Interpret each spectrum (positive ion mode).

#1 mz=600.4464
# 10-50%
57.0706 [C4H9+] / 71.0497 [C4H7O+] / 81.0702 [C6H9+] / 86.8911 / 94.9582 / 109.1015 [C8H13+] / 115.9616 / 137.9003 / 151.0332 / 327.1793 / 411.3099 / 465.8485 / 467.3691 / 481.7081 / 541.0019
# >50%
67.0549 [C5H7+] / 89.0604 / 133.0859
Interpretation: Tentative composition C33H62NO8+. Confidence 0.79. CE 27.5.

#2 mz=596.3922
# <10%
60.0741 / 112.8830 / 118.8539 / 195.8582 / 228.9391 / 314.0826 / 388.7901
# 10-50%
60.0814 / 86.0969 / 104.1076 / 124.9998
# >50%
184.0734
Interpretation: Candidate ion formulas, none certain: C29H59NO9P+, score 0.80; C34H55NNaO6+, score 0.12. The first would be C29H58NO9P as [M+H]+. If C29H59NO9P+: fragment formulas: 184.0734 C5H15NO4P+, 124.9998 C2H6O4P+, 104.1076 C5H14NO+, 86.0969 C5H12N+, 60.0814 C3H10N+. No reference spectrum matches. CE 27.5.

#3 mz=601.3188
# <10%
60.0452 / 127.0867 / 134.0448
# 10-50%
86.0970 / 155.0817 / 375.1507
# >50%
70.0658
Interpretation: Low-mass fragments fit 155.0817 C7H11N2O2+, 127.0867 C6H11N2O+, 86.0970 C5H12N+. No confident formula. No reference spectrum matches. CE 27.5.

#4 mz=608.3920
# <10%
71.0736 / 608.3897 [precursor]
# 10-50%
60.0815 [C3H10N+] / 86.0969 [C5H12N+] / 124.9999 [C2H6O4P+]
# >50%
184.0733 [C5H15NO4P+]
Interpretation: Tentatively the lipid PC 22:1;O (C30H58NO9P, [M+H]+). Confidence 0.80. CE 27.5.

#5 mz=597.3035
# <10%
91.0549 [C7H7+] / 107.0859 [C8H11+] / 119.0858 [C9H11+] / 121.1015 [C9H13+] / 123.1172 [C9H15+] / 338.2775
# 10-50%
55.0550 [C4H7+] / 57.0342 [C3H5O+] / 69.0707 [C5H9+] / 79.0549 [C6H7+] / 83.0862 [C6H11+] / 93.0703 [C7H9+] / 95.0861 [C7H11+] / 98.9848 [H4O4P+] / 109.1016 [C8H13+]
# >50%
67.0549 [C5H7+] / 81.0705 [C6H9+] / 337.2730
Interpretation: The ion is C27H50O12P+. Likely class: Glycerophospholipids. Confidence 0.99. CE 27.5.

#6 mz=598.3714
# <10%
71.0737 / 78.9236 / 280.1456 / 509.3272 / 572.3288 / 580.3620 [C28H55NO9P+ loss of H2O]
# 10-50%
60.0815 [C3H10N+] / 124.9999 [C2H6O4P+] / 598.3704 [precursor]
# >50%
86.0970 [C5H12N+] / 104.1074 [C5H14NO+] / 184.0731 [C5H15NO4P+]
Interpretation: Likely formula C28H56NO10P ([M+H]+, ion C28H57NO10P+). Confidence 0.77. CE 27.5.

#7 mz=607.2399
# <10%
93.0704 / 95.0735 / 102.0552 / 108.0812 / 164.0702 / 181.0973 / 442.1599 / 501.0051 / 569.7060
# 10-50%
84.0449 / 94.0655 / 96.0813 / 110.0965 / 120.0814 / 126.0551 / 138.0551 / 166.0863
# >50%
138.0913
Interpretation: Low-mass fragments fit 138.0913 C8H12NO+, 138.0551 C7H8NO2+, 126.0551 C6H8NO2+, 120.0814 C8H10N+, 110.0965 C7H12N+, 108.0812 C7H10N+, 102.0552 C4H8NO2+, 96.0813 C6H10N+, 94.0655 C6H8N+, 93.0704 C7H9+, 84.0449 C4H6NO+. Commonly read as 120.0814 (phenylalanine immonium), 84.0449 (glutamate or glutamine fragment), though other structures fit. Candidate ion formulas, none certain: C31H35N4O9+, score 0.08. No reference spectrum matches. CE 27.5.

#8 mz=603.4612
# 10-50%
55.0550 [C4H7+] / 57.0705 [C4H9+] / 69.0705 [C5H9+] / 79.0549 [C6H7+] / 85.1017 [C6H13+] / 91.0546 [C7H7+] / 93.0703 [C7H9+] / 95.0859 [C7H11+] / 105.0705 [C8H9+] / 107.0858 [C8H11+] / 109.1016 [C8H13+] / 113.0965 [C7H13O+] / 119.0858 [C9H11+] / 277.2176 [C18H29O2+] / 603.4603 [precursor]
# >50%
67.0549 [C5H7+] / 81.0706 [C6H9+] / 295.2256
Interpretation: Tentative composition C37H63O6+. Confidence 0.87. CE 27.5.

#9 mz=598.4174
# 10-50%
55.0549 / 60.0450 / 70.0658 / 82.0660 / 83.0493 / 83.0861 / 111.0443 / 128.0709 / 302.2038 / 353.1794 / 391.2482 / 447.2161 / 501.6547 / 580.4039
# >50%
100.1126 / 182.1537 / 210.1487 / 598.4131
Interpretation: Low-mass fragments fit 128.0709 C6H10NO2+, 111.0443 C6H7O2+, 100.1126 C6H14N+, 83.0861 C6H11+, 83.0493 C5H7O+, 70.0658 C4H8N+, 60.0450 C2H6NO+. Commonly read as 70.0658 (proline immonium), though other structures fit. No confident formula. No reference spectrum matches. CE 27.5.

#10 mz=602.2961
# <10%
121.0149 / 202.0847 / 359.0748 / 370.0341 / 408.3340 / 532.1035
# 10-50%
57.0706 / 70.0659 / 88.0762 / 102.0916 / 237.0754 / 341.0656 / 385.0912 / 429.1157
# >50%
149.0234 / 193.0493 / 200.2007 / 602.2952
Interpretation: Low-mass fragments fit 102.0916 C5H12NO+, 88.0762 C4H10NO+. No confident formula. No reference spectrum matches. CE 27.5.

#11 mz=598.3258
# 10-50%
55.0549 [C4H7+] / 69.0704 [C5H9+] / 71.0860 [C5H11+] / 79.0548 [C6H7+] / 83.0861 [C6H11+] / 91.0546 [C7H7+] / 93.0705 [C7H9+] / 107.0859 [C8H11+] / 109.1015 [C8H13+] / 121.1012 [C9H13+] / 123.1179 [C9H15+] / 133.1008 [C10H13+] / 337.2721
# >50%
67.0548 [C5H7+] / 81.0705 [C6H9+] / 95.0860 [C7H11+] / 245.2270 [C18H29+] / 263.2372 [C18H31O+]
Interpretation: Tentatively the lipid SQMG 18:2 (C27H48O11S, [M+NH4]+). Confidence 0.53. CE 27.5.

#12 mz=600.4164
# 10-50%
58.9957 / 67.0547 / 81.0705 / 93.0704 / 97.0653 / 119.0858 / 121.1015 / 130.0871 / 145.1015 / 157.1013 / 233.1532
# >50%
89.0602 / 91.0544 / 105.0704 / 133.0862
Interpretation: Low-mass fragments fit 157.1013 C12H13+, 145.1015 C11H13+, 133.0862 C6H13O3+, 121.1015 C9H13+, 119.0858 C9H11+, 105.0704 C8H9+, 97.0653 C6H9O+, 93.0704 C7H9+, 91.0544 C7H7+, 89.0602 C4H9O2+, 81.0705 C6H9+, 67.0547 C5H7+. Commonly read as 133.0862 (polyethylene glycol unit), 91.0544 (benzyl or tropylium), 89.0602 (polyethylene glycol unit), though other structures fit. No confident formula. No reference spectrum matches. CE 27.5.

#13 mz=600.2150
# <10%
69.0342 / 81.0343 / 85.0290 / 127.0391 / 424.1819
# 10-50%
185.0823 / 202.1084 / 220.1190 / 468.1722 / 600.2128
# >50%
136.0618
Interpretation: Low-mass fragments fit 136.0618 C5H6N5+, 127.0391 C6H7O3+, 85.0290 C4H5O2+. Commonly read as 136.0618 (protonated adenine), though other structures fit. Candidate ion formulas, none certain: C24H34N5O13+, score 0.21. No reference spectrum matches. CE 27.5.

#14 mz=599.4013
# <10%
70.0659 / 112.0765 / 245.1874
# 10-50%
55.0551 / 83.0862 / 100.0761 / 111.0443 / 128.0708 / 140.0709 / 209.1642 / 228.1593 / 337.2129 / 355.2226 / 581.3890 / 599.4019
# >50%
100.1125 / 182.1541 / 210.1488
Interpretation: Low-mass fragments fit 140.0709 C7H10NO2+, 128.0708 C6H10NO2+, 111.0443 C6H7O2+, 100.1125 C6H14N+, 100.0761 C5H10NO+, 83.0862 C6H11+. Candidate ion formulas, none certain: C30H55N4O8+, score 0.38. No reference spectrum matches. CE 27.5.

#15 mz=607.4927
# 10-50%
55.0549 [C4H7+] / 71.0861 [C5H11+] / 79.0548 [C6H7+] / 83.0861 [C6H11+] / 91.0548 [C7H7+] / 93.0702 [C7H9+] / 99.0808 [C6H11O+] / 135.1162 [C10H15+] / 137.0598 [C8H9O2+] / 277.2151 / 567.2211 / 589.4785
# >50%
57.0706 [C4H9+] / 67.0549 [C5H7+] / 81.0704 [C6H9+] / 95.0859 [C7H11+] / 179.1432 [C12H19O+] / 313.2736 [C19H37O3+]
Interpretation: Tentative composition C37H67O6+. CE 27.5.

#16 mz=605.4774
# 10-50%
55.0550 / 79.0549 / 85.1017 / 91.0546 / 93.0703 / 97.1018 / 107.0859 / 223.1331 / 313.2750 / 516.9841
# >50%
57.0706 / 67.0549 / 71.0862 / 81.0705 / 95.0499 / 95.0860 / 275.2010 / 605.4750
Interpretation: Low-mass fragments fit 107.0859 C8H11+, 97.1018 C7H13+, 95.0860 C7H11+, 93.0703 C7H9+, 91.0546 C7H7+, 85.1017 C6H13+, 81.0705 C6H9+, 79.0549 C6H7+, 71.0862 C5H11+, 67.0549 C5H7+. Commonly read as 91.0546 (benzyl or tropylium), though other structures fit. No confident formula. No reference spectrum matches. CE 27.5.

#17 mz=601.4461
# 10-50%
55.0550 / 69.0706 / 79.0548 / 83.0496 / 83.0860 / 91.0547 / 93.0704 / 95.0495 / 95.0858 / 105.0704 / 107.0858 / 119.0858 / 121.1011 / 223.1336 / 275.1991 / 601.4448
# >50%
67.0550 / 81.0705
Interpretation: Low-mass fragments fit 121.1011 C9H13+, 119.0858 C9H11+, 107.0858 C8H11+, 105.0704 C8H9+, 95.0858 C7H11+, 95.0495 C6H7O+, 93.0704 C7H9+, 91.0547 C7H7+, 83.0860 C6H11+, 83.0496 C5H7O+, 81.0705 C6H9+, 79.0548 C6H7+, 69.0706 C5H9+. Commonly read as 91.0547 (benzyl or tropylium), though other structures fit. No confident formula. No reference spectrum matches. CE 27.5.

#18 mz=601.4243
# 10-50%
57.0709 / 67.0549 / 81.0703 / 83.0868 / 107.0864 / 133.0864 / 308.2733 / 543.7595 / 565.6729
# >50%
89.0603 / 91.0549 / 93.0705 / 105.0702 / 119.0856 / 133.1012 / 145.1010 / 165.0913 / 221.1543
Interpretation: Low-mass fragments fit 165.0913 C10H13O2+, 133.1012 C10H13+, 133.0864 C6H13O3+, 119.0856 C9H11+, 105.0702 C8H9+, 93.0705 C7H9+, 91.0549 C7H7+, 89.0603 C4H9O2+, 81.0703 C6H9+, 67.0549 C5H7+. Commonly read as 133.0864 (polyethylene glycol unit), 91.0549 (benzyl or tropylium), 89.0603 (polyethylene glycol unit), though other structures fit. No confident formula. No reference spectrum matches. CE 27.5.

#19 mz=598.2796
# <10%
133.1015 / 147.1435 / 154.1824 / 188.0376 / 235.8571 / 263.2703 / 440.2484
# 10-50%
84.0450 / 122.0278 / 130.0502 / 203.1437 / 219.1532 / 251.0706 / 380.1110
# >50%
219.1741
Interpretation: Low-mass fragments fit 133.1015 C10H13+, 130.0502 C5H8NO3+, 84.0450 C4H6NO+. Commonly read as 84.0450 (glutamate or glutamine fragment), though other structures fit. No confident formula. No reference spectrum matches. CE 27.5.

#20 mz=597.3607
# <10%
69.0704 [C5H9+] / 77.0007 / 126.8463 / 153.9468
# 10-50%
70.0659 [C4H8N+] / 114.0553 [C5H8NO2+] / 116.0710 [C5H10NO2+] / 157.0979 [C7H13N2O2+] / 434.8459 / 534.6343
# >50%
86.0969 [C5H12N+] / 185.0921 [C8H13N2O3+] / 256.1286 [C9H16N6O3+•] / 369.2122
Interpretation: Tentative composition C28H49N6O8+. Confidence 0.79. CE 27.5.

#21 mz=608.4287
# 10-50%
60.0817 [C3H10N+] / 86.0970 [C5H12N+] / 125.0000 [C2H6O4P+]
# >50%
184.0733 [C5H15NO4P+]
Interpretation: Probably PC 23:0, C31H62NO8P, as [M+H]+. Confidence 0.87. CE 27.5.

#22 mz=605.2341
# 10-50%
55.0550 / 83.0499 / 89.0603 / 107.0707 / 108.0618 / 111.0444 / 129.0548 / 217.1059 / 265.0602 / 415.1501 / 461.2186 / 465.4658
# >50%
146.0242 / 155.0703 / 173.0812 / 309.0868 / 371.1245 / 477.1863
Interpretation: Low-mass fragments fit 173.0812 C8H13O4+, 155.0703 C8H11O3+, 129.0548 C6H9O3+, 111.0444 C6H7O2+, 107.0707 C4H11O3+, 89.0603 C4H9O2+. Commonly read as 89.0603 (polyethylene glycol unit), though other structures fit. No confident formula. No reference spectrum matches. CE 27.5.

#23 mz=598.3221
# 10-50%
69.0341 [C4H5O+] / 81.0338 [C5H5O+] / 85.0289 [C4H5O2+] / 93.0704 [C7H9+] / 95.0860 [C7H11+] / 105.0703 [C8H9+] / 107.0858 [C8H11+] / 109.1014 [C8H13+] / 119.0860 [C9H11+] / 127.0395 [C6H7O3+] / 131.0855 [C10H11+] / 145.1011 [C11H13+] / 159.1170 [C12H15+] / 177.1279 [C12H17O+] / 563.2826
# >50%
85.0653 [C5H9O+] / 133.1012 [C10H13+] / 297.2214 [C21H29O+]
Interpretation: Tentative composition C30H48NO11+. Confidence 0.79. CE 27.5.

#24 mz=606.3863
# <10%
70.0067 / 95.0783 / 119.0495 [C8H7O+] / 167.0938 [C7H11N4O+] / 173.8694 / 179.0019 / 227.1767 [C12H23N2O2+] / 568.4818
# 10-50%
72.0814 [C4H10N+] / 91.0548 [C7H7+] / 235.1444 [C13H19N2O2+] / 263.1394 [C14H19N2O3+] / 376.2234 [C20H30N3O4+]
# >50%
86.0969 [C5H12N+] / 136.0757 [C8H10NO+]
Interpretation: Likely formula C31H51N5O7 ([M+H]+, ion C31H52N5O7+). Confidence 0.77. CE 27.5.
Candidates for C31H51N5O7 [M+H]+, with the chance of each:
  CC(C)CC(NC(=O)C(CC(C)C)NC(=O)C(NC(=O)C(N)Cc1ccc(O)cc1)C(C)C)C(=O)NC(C(=O)O)C(C)C (in silico): 0.09
  CCC(C)C(NC(=O)C(Cc1ccc(O)cc1)NC(=O)C(N)C(C)C)C(=O)NC(CC(C)C)C(=O)NC(C(=O)O)C(C)C (in silico): 0.04
  CC(C)CC(NC(=O)C(CC(C)C)NC(=O)C(NC(=O)C(NC(=O)C(N)Cc1ccc(O)cc1)C(C)C)C(C)C)C(=O)O (in silico): 0.03
  none of these: 0.84

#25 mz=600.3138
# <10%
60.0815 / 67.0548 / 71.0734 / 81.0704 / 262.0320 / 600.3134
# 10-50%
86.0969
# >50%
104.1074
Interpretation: Low-mass fragments fit 104.1074 C5H14NO+, 86.0969 C5H12N+, 81.0704 C6H9+, 67.0548 C5H7+. Commonly read as 104.1074 (choline), 86.0969 (leucine or isoleucine immonium), though other structures fit. Candidate ion formulas, none certain: C31H47NNaO9+, score 0.47. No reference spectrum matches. CE 27.5.

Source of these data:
Species named by the depositors: Physcomitrium patens
Mass spectrometer: Q Exactive
Project: Reference metabolome of Physcomitrium patens, several tissues, redundant spectra removed
